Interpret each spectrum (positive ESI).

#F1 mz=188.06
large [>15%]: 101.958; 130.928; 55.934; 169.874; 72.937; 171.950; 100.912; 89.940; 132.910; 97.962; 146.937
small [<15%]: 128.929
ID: Reads as inorganic or metal-containing ion. This scan alone may not settle the call. Retention 2.7 min.

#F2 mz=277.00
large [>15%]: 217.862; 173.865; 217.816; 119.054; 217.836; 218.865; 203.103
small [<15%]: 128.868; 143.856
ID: Reads as inorganic or metal-containing ion. This scan alone may not settle the call. Retention 2.7 min.

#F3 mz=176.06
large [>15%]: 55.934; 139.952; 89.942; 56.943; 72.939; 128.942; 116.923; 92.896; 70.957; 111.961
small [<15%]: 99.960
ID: Reads as inorganic or metal-containing ion. This scan alone may not settle the call. Retention 2.7 min.

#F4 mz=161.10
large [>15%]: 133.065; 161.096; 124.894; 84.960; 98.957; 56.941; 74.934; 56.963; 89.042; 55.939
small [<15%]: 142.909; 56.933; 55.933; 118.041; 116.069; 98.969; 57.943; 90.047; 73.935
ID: Reads as inorganic or metal-containing ion. Retention 2.7 min.

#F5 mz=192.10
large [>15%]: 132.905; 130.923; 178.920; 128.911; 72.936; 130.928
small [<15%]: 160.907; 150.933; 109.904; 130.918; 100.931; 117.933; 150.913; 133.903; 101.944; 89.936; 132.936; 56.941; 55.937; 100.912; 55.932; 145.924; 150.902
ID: Reads as inorganic or metal-containing ion. This scan alone may not settle the call. Retention 2.7 min.

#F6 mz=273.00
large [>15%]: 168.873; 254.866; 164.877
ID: Reads as inorganic or metal-containing ion. This scan alone may not settle the call. Retention 2.7 min.

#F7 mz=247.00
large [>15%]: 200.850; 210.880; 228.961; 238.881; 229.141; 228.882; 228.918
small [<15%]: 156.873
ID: Reads as inorganic or metal-containing ion. This scan alone may not settle the call. Retention 2.7 min.

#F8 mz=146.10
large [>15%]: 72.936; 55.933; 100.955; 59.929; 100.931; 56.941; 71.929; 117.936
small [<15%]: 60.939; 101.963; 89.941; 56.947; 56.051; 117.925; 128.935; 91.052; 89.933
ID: Reads as inorganic or metal-containing ion. Retention 2.7 min.

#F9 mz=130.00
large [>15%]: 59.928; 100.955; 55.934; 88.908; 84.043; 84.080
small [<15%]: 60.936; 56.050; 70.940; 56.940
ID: Reads as inorganic or metal-containing ion. Retention 2.7 min.

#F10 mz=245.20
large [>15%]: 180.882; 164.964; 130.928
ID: Reads as inorganic or metal-containing ion. This scan alone may not settle the call. Retention 2.7 min.

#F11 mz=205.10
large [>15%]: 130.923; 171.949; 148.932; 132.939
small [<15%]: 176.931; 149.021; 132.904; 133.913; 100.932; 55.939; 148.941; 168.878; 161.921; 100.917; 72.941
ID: Reads as inorganic or metal-containing ion. Retention 2.7 min.

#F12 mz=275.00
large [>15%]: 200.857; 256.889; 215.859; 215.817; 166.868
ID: Reads as inorganic or metal-containing ion. This scan alone may not settle the call. Retention 2.7 min.

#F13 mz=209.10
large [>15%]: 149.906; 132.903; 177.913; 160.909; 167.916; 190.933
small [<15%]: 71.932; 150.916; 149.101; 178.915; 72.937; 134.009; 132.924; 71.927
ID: Reads as inorganic or metal-containing ion. Retention 2.7 min.

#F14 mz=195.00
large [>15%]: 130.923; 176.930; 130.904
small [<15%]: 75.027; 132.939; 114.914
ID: Reads as inorganic or metal-containing ion. Retention 2.7 min.

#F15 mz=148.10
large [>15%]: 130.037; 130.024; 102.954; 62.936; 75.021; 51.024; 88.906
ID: Reads as inorganic or metal-containing ion. This scan alone may not settle the call. Retention 2.7 min.

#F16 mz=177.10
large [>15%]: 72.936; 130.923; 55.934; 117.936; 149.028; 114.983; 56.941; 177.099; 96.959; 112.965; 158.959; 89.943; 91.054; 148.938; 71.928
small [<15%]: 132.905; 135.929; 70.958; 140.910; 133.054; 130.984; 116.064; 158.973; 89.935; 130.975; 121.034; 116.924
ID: Reads as inorganic or metal-containing ion. Retention 2.7 min.

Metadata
MS platform: ABI Sciex 5600 TripleTOF
Preparation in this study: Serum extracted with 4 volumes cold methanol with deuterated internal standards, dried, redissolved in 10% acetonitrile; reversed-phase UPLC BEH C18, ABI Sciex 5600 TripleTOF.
Run type: standard
Sample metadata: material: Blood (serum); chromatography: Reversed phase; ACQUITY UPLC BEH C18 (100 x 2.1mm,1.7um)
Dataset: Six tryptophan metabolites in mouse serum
